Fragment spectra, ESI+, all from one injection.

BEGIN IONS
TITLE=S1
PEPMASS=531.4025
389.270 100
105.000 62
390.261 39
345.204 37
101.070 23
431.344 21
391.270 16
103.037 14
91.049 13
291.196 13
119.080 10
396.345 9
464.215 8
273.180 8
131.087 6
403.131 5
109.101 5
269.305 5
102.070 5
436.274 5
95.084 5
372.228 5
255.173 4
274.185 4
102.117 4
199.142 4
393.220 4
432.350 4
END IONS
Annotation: By mass alone: 109.101 C8H13+, 103.037 C4H7O3+, 101.070 C4H9N2O+. No confident formula. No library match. Eluted at 25.1 min.

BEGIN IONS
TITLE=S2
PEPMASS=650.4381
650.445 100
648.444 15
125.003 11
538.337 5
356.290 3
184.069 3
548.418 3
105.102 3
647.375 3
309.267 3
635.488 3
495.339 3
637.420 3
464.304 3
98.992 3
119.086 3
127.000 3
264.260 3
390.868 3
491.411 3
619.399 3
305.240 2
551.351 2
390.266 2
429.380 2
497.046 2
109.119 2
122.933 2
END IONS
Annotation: Precursor loses CH5N to 619.399. By mass alone: 119.086 C9H11+, 105.102 C4H13N2O+. No confident formula. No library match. Eluted at 25.1 min.

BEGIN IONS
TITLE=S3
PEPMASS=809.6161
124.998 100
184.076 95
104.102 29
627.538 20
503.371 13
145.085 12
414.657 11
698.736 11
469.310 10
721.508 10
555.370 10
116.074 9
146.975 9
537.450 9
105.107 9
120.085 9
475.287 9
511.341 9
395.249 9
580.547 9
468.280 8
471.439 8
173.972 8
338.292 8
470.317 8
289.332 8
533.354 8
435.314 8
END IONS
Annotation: Tentative composition C46H86N2O7P+. Eluted at 25.0 min.
Peak formulas, by exact mass: 124.998 C4HN2O3+; 145.085 C7H13O3+; 184.076 C12H10NO+; 475.287 C23H44N2O6P+; 580.547 C40H70NO+; 721.508 C42H74O7P+ (loss of C4H12N2)

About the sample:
Sample origin: Homo sapiens
Acquired on: micrOTOF-Q II
Study design: Hospitalized patients with moderate or severe COVID-19 were enrolled in a randomized trial of chloroquine plus placebo versus chloroquine plus colchicine. Blood samples were profiled by LC-MS metabolomics to describe the clinical profile and systemic inflammation.
This injection: clinical group: COVID-19 (SARS-CoV-2), hospitalized; material: blood; method: reverse phase C18, ESI positive, micrOTOF-Q II; extract: acetonitrile-methanol (1:1)
Title: Randomized clinical trial for the treatment of moderate to severe cases of the disease caused by the new coronavirus-2019 with chloroquine and placebo versus chloroquine and colchicine
